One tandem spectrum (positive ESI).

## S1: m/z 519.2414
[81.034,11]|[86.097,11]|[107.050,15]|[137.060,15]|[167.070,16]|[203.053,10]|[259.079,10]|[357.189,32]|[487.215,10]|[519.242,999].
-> Losses from the precursor: C6H10O5 to 357.189. Fragments with one fitting formula: 137.060 C8H9O2+, 107.050 C7H7O+, 86.097 C5H12N+, 81.034 C5H5O+. Often a marker: 86.097 (leucine or isoleucine immonium); isomers are possible. No formula scored well. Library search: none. CE 27.5.

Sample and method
Study organism: Solanum nigrum
Acquired on: Q Exactive
Project: Reference metabolome of Solanum nigrum, several tissues, redundant spectra removed
